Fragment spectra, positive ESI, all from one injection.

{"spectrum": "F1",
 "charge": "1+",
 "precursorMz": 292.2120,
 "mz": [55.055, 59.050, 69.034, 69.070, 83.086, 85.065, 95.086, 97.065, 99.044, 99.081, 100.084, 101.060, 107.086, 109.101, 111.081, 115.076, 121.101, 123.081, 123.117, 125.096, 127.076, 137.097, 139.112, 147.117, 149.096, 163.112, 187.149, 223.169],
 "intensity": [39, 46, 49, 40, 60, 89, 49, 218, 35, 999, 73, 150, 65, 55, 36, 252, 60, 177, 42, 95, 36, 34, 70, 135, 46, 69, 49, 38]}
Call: C14H30NO5+; most likely C14H26O5 as [M+NH4]+. No structure assigned. It comes off at 200 s.
Peak formulas, by exact mass: 59.050 C3H7O+; 69.034 C4H5O+; 69.070 C5H9+; 83.086 C6H11+; 85.065 C5H9O+; 95.086 C7H11+; 97.065 C6H9O+; 99.081 C6H11O+; 101.060 C5H9O2+; 107.086 C8H11+; 109.101 C8H13+; 115.076 C6H11O2+; 123.117 C9H15+; 125.096 C8H13O+; 139.112 C9H15O+; 147.117 C11H15+; 149.096 C10H13O+; 163.112 C11H15O+

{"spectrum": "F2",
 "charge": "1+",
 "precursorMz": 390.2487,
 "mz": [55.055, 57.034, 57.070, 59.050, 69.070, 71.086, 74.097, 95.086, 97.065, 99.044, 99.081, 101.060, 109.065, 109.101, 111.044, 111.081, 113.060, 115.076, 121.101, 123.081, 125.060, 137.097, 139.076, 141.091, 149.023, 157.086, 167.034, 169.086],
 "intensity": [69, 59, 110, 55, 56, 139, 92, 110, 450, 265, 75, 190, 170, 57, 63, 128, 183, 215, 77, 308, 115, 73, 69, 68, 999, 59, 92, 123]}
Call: Tentative composition C19H36NO7+. A better scan would help confirm this. It comes off at 200 s.
Peak formulas, by exact mass: 55.055 C4H7+; 57.034 C3H5O+; 57.070 C4H9+; 59.050 C3H7O+; 69.070 C5H9+; 71.086 C5H11+; 95.086 C7H11+; 97.065 C6H9O+; 99.044 C5H7O2+; 99.081 C6H11O+; 101.060 C5H9O2+; 109.065 C7H9O+; 109.101 C8H13+; 111.044 C6H7O2+; 111.081 C7H11O+; 113.060 C6H9O2+; 115.076 C6H11O2+; 125.060 C7H9O2+; 137.097 C9H13O+; 139.076 C8H11O2+; 141.091 C8H13O2+; 149.023 C8H5O3+; 157.086 C8H13O3+; 167.034 C8H7O4+; 169.086 C9H13O3+

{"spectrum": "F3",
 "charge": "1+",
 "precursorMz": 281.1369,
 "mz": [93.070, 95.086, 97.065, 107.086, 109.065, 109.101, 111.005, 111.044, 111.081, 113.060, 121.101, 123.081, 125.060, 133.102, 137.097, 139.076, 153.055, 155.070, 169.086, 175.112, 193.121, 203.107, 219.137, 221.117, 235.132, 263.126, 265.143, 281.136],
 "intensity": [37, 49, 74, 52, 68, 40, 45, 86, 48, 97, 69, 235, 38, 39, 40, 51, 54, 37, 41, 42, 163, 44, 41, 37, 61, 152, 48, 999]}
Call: Tentative composition C13H22NaO5+. A better scan would help confirm this. It comes off at 196 s.
Peak formulas, by exact mass: 93.070 C7H9+; 95.086 C7H11+; 97.065 C6H9O+; 107.086 C8H11+; 109.065 C7H9O+; 109.101 C8H13+; 111.005 C3H4NaO3+; 111.044 C6H7O2+; 111.081 C7H11O+; 113.060 C6H9O2+; 125.060 C7H9O2+; 133.102 C10H13+; 137.097 C9H13O+; 139.076 C8H11O2+; 153.055 C8H9O3+; 155.070 C8H11O3+; 169.086 C9H13O3+; 175.112 C12H15O+; 193.121 C10H18NaO2+ loss of C3H4O3; 203.107 C13H15O2+ loss of H7NaO3; 221.117 C13H17O3+ loss of H5NaO2; 235.132 C12H20NaO3+ loss of CH2O2; 263.126 C13H20NaO4+ loss of H2O; 281.136 C13H22NaO5+ (precursor)

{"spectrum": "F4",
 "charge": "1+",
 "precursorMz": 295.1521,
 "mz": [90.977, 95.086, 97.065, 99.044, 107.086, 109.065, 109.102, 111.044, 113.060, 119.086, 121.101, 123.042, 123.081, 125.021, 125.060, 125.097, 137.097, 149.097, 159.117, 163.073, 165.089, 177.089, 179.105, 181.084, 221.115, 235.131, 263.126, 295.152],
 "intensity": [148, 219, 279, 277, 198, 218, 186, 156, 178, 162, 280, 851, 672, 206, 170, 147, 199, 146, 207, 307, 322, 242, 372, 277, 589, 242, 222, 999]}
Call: Tentative composition C14H24NaO5+. A better scan would help confirm this. It comes off at 205 s.
Peak formulas, by exact mass: 95.086 C7H11+; 97.065 C6H9O+; 99.044 C5H7O2+; 107.086 C8H11+; 109.065 C7H9O+; 109.102 C8H13+; 111.044 C6H7O2+; 113.060 C6H9O2+; 119.086 C9H11+; 123.042 C5H8NaO2+; 125.021 C4H6NaO3+; 125.060 C7H9O2+; 125.097 C8H13O+; 137.097 C9H13O+; 149.097 C10H13O+; 159.117 C12H15+; 163.073 C8H12NaO2+; 165.089 C8H14NaO2+; 177.089 C9H14NaO2+; 179.105 C9H16NaO2+; 181.084 C8H14NaO3+; 221.115 C11H18NaO3+ loss of C3H6O2; 235.131 C12H20NaO3+ loss of C2H4O2; 263.126 C13H20NaO4+ loss of CH4O; 295.152 C14H24NaO5+ (precursor)

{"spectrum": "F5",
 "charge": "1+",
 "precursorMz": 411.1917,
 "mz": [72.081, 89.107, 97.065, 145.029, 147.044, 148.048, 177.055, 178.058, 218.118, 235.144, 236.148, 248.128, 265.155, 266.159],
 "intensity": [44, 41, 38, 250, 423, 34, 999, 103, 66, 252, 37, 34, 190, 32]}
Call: Likely COc1cc(C=CC(=O)NCCCCNC(=O)C=Cc2ccc(O)cc2)ccc1O (C23H26N2O5, [M+H]+). Class: Cinnamic acids and derivatives. It comes off at 200 s.
Peak formulas, by exact mass: 72.081 C4H10N+; 89.107 C4H13N2+; 145.029 C9H5O2+; 147.044 C9H7O2+ coumaroyl acylium; 177.055 C10H9O3+ feruloyl acylium; 218.118 C13H16NO2+ (piece *CCCCNC(=O)C=Cc1ccc(O)cc1); 235.144 C13H19N2O2+ (piece *NCCCCNC(=O)C=Cc1ccc(O)cc1); 265.155 C14H21N2O3+
Possible structures for C23H26N2O5 [M+H]+ (probability): COc1cc(C=CC(=O)NCCCCNC(=O)C=Cc2ccc(O)cc2)ccc1O 0.71; Coumaroyl feruloylputrescine, COc1cc(C=CC(=O)N(CCCCN)C(=O)C=Cc2ccc(O)cc2)ccc1O 0.04; none of these 0.25

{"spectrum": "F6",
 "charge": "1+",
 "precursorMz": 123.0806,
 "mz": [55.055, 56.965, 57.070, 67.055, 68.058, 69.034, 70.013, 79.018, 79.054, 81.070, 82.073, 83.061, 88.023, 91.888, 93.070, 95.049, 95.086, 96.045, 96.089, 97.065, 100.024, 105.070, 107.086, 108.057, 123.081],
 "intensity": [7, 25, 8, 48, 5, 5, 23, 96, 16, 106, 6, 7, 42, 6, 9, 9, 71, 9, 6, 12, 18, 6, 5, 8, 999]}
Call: C8H11O+; most likely C8H10O as [M+H]+. No structure assigned. It comes off at 200 s.
Peak formulas, by exact mass: 55.055 C4H7+ loss of C4H4O; 57.070 C4H9+ loss of C4H2O; 67.055 C5H7+ loss of C3H4O; 69.034 C4H5O+ loss of C4H6; 79.018 C5H3O+ loss of C3H8; 79.054 C6H7+ loss of C2H4O; 81.070 C6H9+ loss of C2H2O; 93.070 C7H9+ loss of CH2O; 95.049 C6H7O+ loss of C2H4; 95.086 C7H11+ loss of CO; 97.065 C6H9O+ loss of C2H2; 105.070 C8H9+ loss of H2O

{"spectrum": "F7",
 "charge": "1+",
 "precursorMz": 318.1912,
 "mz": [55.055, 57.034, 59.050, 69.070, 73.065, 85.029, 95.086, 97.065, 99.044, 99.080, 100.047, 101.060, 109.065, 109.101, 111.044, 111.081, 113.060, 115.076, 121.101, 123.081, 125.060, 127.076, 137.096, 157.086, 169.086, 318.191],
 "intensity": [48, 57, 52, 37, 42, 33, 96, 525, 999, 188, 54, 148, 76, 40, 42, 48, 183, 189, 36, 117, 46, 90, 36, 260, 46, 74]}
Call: C15H28NO6+; most likely C15H24O6 as [M+NH4]+. No structure assigned. It comes off at 199 s.
Peak formulas, by exact mass: 55.055 C4H7+; 57.034 C3H5O+; 59.050 C3H7O+; 73.065 C4H9O+; 95.086 C7H11+; 97.065 C6H9O+; 99.044 C5H7O2+; 99.080 C6H11O+; 101.060 C5H9O2+; 109.065 C7H9O+; 109.101 C8H13+; 111.044 C6H7O2+; 111.081 C7H11O+; 113.060 C6H9O2+; 115.076 C6H11O2+; 125.060 C7H9O2+; 127.076 C7H11O2+; 157.086 C8H13O3+; 169.086 C9H13O3+; 318.191 C15H28NO6+ (precursor)
Possible structures for C15H24O6 [M+NH4]+ (probability): CC=COC1C(C2COC(C)(C)O2)OC2OC(C)(C)OC21 0.11; none of these 0.89

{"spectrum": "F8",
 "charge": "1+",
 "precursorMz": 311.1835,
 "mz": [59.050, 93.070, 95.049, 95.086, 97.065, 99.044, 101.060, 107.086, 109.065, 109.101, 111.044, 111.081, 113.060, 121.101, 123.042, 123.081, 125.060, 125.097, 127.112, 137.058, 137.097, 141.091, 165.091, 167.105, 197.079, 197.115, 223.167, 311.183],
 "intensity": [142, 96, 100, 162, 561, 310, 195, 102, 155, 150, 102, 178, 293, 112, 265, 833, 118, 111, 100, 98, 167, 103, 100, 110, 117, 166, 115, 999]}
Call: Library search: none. Formula: undetermined. By mass alone: 141.091 C8H13O2+, 127.112 C8H15O+, 125.097 C8H13O+, 113.060 C6H9O2+, 109.101 C8H13+, 109.065 C7H9O+, 107.086 C8H11+, 95.086 C7H11+, 93.070 C7H9+, 59.050 C3H7O+. It comes off at 205 s.

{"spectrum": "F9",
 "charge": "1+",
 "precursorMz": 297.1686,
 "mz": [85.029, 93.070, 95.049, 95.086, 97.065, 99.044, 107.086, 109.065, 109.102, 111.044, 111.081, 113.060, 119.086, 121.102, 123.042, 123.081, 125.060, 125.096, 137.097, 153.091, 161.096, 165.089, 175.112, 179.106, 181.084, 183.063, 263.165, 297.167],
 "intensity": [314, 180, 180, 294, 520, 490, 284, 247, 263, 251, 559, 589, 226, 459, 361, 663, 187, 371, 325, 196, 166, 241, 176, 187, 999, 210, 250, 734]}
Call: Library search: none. Formula: undetermined. By mass alone: 137.097 C9H13O+, 125.096 C8H13O+, 125.060 C7H9O2+, 119.086 C9H11+, 113.060 C6H9O2+, 111.044 C6H7O2+, 109.102 C8H13+, 109.065 C7H9O+, 107.086 C8H11+, 97.065 C6H9O+, 95.086 C7H11+, 93.070 C7H9+, 85.029 C4H5O2+. It comes off at 201 s.

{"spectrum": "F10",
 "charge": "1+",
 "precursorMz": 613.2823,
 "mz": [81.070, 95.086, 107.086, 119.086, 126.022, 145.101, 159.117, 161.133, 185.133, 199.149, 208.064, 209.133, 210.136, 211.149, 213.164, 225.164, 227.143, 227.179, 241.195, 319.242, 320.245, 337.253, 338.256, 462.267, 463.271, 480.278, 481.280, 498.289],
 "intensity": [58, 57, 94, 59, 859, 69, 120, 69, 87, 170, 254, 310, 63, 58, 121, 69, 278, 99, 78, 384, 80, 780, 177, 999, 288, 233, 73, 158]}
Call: Tentatively 3-Sulfocholyltaurine, CC(CCC(=O)NCCS(=O)(=O)O)C1CCC2C3C(O)CC4CC(OS(=O)(=O)O)CCC4(C)C3CC(O)C12C or a related isomer (C26H45NO10S2, [M+NH4]+). Class: Steroids and steroid derivatives. It comes off at 198 s.
Peak formulas, by exact mass: 81.070 C6H9+; 95.086 C7H11+; 107.086 C8H11+; 119.086 C9H11+; 126.022 C2H8NO3S+; 145.101 C11H13+; 159.117 C12H15+; 161.133 C12H17+; 185.133 C14H17+; 199.149 C15H19+; 208.064 C7H14NO4S+; 211.149 C16H19+; 213.164 C16H21+; 225.164 C17H21+; 227.143 C16H19O+; 227.179 C17H23+; 241.195 C18H25+
Possible structures for C26H45NO10S2 [M+NH4]+ (probability): 3-Sulfocholyltaurine, CC(CCC(=O)NCCS(=O)(=O)O)C1CCC2C3C(O)CC4CC(OS(=O)(=O)O)CCC4(C)C3CC(O)C12C 0.36; CC(CCC(=O)NCCS(=O)(=O)O)C1CCC2C3C(OS(=O)(=O)O)CC4CC(O)CCC4(C)C3CC(O)C12C 0.10; none of these 0.54

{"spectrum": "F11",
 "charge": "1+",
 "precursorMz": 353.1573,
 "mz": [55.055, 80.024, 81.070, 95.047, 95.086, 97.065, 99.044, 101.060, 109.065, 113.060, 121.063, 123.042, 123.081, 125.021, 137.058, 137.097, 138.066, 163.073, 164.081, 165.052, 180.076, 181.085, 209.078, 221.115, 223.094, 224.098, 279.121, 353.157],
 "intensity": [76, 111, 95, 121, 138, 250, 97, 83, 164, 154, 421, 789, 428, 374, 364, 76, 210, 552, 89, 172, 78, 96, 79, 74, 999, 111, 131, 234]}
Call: C16H26NaO7+; most likely C16H26O7 as [M+Na]+. No structure assigned. It comes off at 208 s.
Peak formulas, by exact mass: 55.055 C4H7+; 81.070 C6H9+; 95.047 C4H8NaO+; 95.086 C7H11+; 97.065 C6H9O+; 99.044 C5H7O2+; 101.060 C5H9O2+; 109.065 C7H9O+; 113.060 C6H9O2+; 121.063 C6H10NaO+; 123.042 C5H8NaO2+; 125.021 C4H6NaO3+; 137.058 C6H10NaO2+; 137.097 C9H13O+; 163.073 C8H12NaO2+; 165.052 C7H10NaO3+; 209.078 C9H14NaO4+; 221.115 C11H18NaO3+; 223.094 C10H16NaO4+; 279.121 C13H20NaO5+ loss of C3H6O2; 353.157 C16H26NaO7+ (precursor)

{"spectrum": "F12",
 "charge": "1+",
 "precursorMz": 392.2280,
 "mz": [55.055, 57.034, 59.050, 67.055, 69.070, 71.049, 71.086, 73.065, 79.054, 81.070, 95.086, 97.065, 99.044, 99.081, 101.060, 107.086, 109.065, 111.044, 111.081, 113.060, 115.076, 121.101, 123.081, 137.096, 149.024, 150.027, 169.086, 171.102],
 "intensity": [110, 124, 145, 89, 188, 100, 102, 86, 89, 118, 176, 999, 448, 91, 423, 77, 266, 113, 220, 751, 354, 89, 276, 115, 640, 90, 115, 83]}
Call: C18H34NO8+; most likely C18H30O8 as [M+NH4]+. No structure assigned. A better scan would help confirm this. It comes off at 211 s.
Peak formulas, by exact mass: 55.055 C4H7+; 57.034 C3H5O+; 59.050 C3H7O+; 67.055 C5H7+; 69.070 C5H9+; 71.049 C4H7O+; 71.086 C5H11+; 73.065 C4H9O+; 79.054 C6H7+; 81.070 C6H9+; 95.086 C7H11+; 97.065 C6H9O+; 99.044 C5H7O2+; 99.081 C6H11O+; 101.060 C5H9O2+; 107.086 C8H11+; 109.065 C7H9O+; 111.044 C6H7O2+; 111.081 C7H11O+; 113.060 C6H9O2+; 115.076 C6H11O2+; 137.096 C9H13O+; 149.024 C8H5O3+; 169.086 C9H13O3+; 171.102 C9H15O3+

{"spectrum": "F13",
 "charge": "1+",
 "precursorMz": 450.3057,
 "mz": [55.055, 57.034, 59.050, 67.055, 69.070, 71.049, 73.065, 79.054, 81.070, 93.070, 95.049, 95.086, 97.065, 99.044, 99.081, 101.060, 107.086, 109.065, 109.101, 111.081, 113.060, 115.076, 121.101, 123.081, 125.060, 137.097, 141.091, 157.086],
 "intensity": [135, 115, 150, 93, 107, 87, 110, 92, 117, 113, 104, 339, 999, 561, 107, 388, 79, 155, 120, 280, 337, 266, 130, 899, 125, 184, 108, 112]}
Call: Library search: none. Ranked ion formulas (unconfirmed): C22H44NO8+ (100% of fragment height). Under C22H44NO8+: main product ions: 157.086 C8H13O3+, 141.091 C8H13O2+, 137.097 C9H13O+, 125.060 C7H9O2+, 115.076 C6H11O2+, 113.060 C6H9O2+, 111.081 C7H11O+, 109.101 C8H13+, 109.065 C7H9O+, 107.086 C8H11+, 101.060 C5H9O2+, 99.081 C6H11O+, 99.044 C5H7O2+, 97.065 C6H9O+, 95.086 C7H11+, 95.049 C6H7O+, 93.070 C7H9+, 81.070 C6H9+, 79.054 C6H7+, 73.065 C4H9O+, 71.049 C4H7O+, 69.070 C5H9+, 67.055 C5H7+, 59.050 C3H7O+, 57.034 C3H5O+, 55.055 C4H7+. It comes off at 206 s.

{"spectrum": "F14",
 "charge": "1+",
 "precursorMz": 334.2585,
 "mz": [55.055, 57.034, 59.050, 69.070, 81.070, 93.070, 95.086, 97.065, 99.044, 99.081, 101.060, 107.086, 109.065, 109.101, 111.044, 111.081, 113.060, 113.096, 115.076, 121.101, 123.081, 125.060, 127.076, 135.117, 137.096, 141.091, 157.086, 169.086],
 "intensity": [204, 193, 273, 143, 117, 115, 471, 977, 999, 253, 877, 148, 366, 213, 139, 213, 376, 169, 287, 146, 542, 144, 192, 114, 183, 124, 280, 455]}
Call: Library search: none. Ranked ion formulas (unconfirmed): C17H36NO5+ (100% of fragment height). Under C17H36NO5+: fragments: 169.086 C9H13O3+, 157.086 C8H13O3+, 141.091 C8H13O2+, 137.096 C9H13O+, 135.117 C10H15+, 127.076 C7H11O2+, 125.060 C7H9O2+, 115.076 C6H11O2+, 113.096 C7H13O+, 113.060 C6H9O2+, 111.081 C7H11O+, 111.044 C6H7O2+, 109.101 C8H13+, 109.065 C7H9O+, 107.086 C8H11+, 101.060 C5H9O2+, 99.081 C6H11O+, 99.044 C5H7O2+, 97.065 C6H9O+, 95.086 C7H11+, 93.070 C7H9+, 81.070 C6H9+, 69.070 C5H9+, 59.050 C3H7O+, 57.034 C3H5O+, 55.055 C4H7+. It comes off at 205 s.

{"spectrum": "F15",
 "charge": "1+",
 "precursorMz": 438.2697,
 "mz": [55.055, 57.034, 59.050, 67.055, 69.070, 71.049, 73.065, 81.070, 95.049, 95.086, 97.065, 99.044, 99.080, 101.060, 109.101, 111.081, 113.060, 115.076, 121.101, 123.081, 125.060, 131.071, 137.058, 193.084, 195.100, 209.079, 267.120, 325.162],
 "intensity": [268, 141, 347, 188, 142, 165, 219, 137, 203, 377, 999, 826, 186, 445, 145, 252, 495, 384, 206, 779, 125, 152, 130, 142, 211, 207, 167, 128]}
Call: C20H40NO9+; most likely C20H36O9 as [M+NH4]+. No structure assigned. It comes off at 212 s.
Peak formulas, by exact mass: 55.055 C4H7+; 57.034 C3H5O+; 59.050 C3H7O+; 67.055 C5H7+; 69.070 C5H9+; 71.049 C4H7O+; 73.065 C4H9O+; 81.070 C6H9+; 95.049 C6H7O+; 95.086 C7H11+; 97.065 C6H9O+; 99.044 C5H7O2+; 99.080 C6H11O+; 101.060 C5H9O2+; 109.101 C8H13+; 111.081 C7H11O+; 113.060 C6H9O2+; 115.076 C6H11O2+; 125.060 C7H9O2+; 131.071 C6H11O3+

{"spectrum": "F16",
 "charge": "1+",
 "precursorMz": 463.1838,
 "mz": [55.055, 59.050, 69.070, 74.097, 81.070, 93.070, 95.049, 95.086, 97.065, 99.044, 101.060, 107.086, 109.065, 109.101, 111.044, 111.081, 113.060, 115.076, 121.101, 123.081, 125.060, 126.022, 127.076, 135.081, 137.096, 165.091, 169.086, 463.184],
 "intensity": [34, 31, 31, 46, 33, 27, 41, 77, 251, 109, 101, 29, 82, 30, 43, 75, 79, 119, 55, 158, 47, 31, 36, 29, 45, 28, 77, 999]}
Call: Tentatively Diferuloyl putrescine, COc1cc(C=CC(=O)NCCCCNC(=O)C=Cc2ccc(O)c(OC)c2)ccc1O (C24H28N2O6, [M+Na]+). Another ion of the same compound would help confirm this. It comes off at 203 s.
Peak formulas, by exact mass: 55.055 C4H7+; 59.050 C3H7O+; 69.070 C5H9+; 74.097 C4H12N+; 81.070 C6H9+; 93.070 C7H9+; 95.049 C6H7O+; 95.086 C7H11+; 97.065 C6H9O+; 99.044 C5H7O2+; 101.060 C5H9O2+; 107.086 C8H11+; 109.065 C7H9O+; 109.101 C8H13+; 111.044 C6H7O2+; 111.081 C7H11O+; 113.060 C6H9O2+; 115.076 C6H11O2+; 125.060 C7H9O2+; 127.076 C7H11O2+; 135.081 C9H11O+; 137.096 C9H13O+; 165.091 C10H13O2+; 169.086 C9H13O3+; 463.184 C24H28N2NaO6+ (precursor)

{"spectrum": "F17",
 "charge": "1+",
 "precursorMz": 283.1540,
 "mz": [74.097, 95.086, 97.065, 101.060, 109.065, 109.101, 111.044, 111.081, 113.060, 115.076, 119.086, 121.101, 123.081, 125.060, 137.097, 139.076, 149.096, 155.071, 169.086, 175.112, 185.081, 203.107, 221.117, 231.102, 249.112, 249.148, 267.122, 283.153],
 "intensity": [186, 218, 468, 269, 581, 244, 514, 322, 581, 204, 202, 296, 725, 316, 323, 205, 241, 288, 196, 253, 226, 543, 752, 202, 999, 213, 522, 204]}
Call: C15H23O5+; most likely C15H22O5 as [M+H]+. No structure assigned. It comes off at 208 s.
Peak formulas, by exact mass: 95.086 C7H11+; 97.065 C6H9O+; 101.060 C5H9O2+; 109.065 C7H9O+; 109.101 C8H13+; 111.044 C6H7O2+; 111.081 C7H11O+; 113.060 C6H9O2+; 115.076 C6H11O2+; 119.086 C9H11+; 125.060 C7H9O2+; 137.097 C9H13O+; 139.076 C8H11O2+; 149.096 C10H13O+; 155.071 C8H11O3+; 169.086 C9H13O3+; 175.112 C12H15O+; 185.081 C9H13O4+ loss of C6H10O; 203.107 C13H15O2+ loss of C2H8O3; 221.117 C13H17O3+ loss of C2H6O2; 231.102 C14H15O3+ loss of CH8O2; 249.112 C14H17O4+ loss of CH6O; 267.122 C14H19O5+ loss of CH4; 283.153 C15H23O5+ (precursor)

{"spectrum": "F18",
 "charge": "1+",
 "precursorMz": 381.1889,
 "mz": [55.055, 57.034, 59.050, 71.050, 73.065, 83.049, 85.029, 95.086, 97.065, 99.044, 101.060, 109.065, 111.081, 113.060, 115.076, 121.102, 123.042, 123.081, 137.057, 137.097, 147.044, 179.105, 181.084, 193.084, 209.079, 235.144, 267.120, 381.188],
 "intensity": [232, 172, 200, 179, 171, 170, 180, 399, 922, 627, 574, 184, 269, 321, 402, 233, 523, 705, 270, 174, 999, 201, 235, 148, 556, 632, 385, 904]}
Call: C18H30NaO7+; most likely C18H30O7 as [M+Na]+. No structure assigned. A better scan would help confirm this. It comes off at 197 s.
Peak formulas, by exact mass: 55.055 C4H7+; 57.034 C3H5O+; 59.050 C3H7O+; 71.050 C4H7O+; 73.065 C4H9O+; 83.049 C5H7O+; 85.029 C4H5O2+; 95.086 C7H11+; 97.065 C6H9O+; 99.044 C5H7O2+; 101.060 C5H9O2+; 109.065 C7H9O+; 111.081 C7H11O+; 113.060 C6H9O2+; 115.076 C6H11O2+; 123.042 C5H8NaO2+; 137.057 C6H10NaO2+; 137.097 C9H13O+; 147.044 C9H7O2+; 179.105 C9H16NaO2+; 181.084 C8H14NaO3+; 193.084 C9H14NaO3+; 209.079 C9H14NaO4+; 267.120 C12H20NaO5+; 381.188 C18H30NaO7+ (precursor)

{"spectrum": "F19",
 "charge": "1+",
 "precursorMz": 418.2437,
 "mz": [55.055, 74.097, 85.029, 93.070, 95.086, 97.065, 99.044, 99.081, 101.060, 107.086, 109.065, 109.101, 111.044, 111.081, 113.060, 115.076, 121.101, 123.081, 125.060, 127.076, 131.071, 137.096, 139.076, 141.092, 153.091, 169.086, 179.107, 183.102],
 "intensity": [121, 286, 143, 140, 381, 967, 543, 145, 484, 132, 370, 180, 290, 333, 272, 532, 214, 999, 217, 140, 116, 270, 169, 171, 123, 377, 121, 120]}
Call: Tentative composition C20H36NO8+. It comes off at 197 s.
Peak formulas, by exact mass: 55.055 C4H7+; 85.029 C4H5O2+; 93.070 C7H9+; 95.086 C7H11+; 97.065 C6H9O+; 99.044 C5H7O2+; 99.081 C6H11O+; 101.060 C5H9O2+; 107.086 C8H11+; 109.065 C7H9O+; 109.101 C8H13+; 111.044 C6H7O2+; 111.081 C7H11O+; 113.060 C6H9O2+; 115.076 C6H11O2+; 125.060 C7H9O2+; 127.076 C7H11O2+; 131.071 C6H11O3+; 137.096 C9H13O+; 139.076 C8H11O2+; 141.092 C8H13O2+; 153.091 C9H13O2+; 169.086 C9H13O3+; 179.107 C11H15O2+; 183.102 C10H15O3+

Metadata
Organism: Mus musculus
Mass spectrometer: Q Exactive
Treatment: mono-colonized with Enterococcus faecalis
Material: feces
Dataset: Mono-Colonized GF Reporter Mice
Tags: Germ-free, Mouse
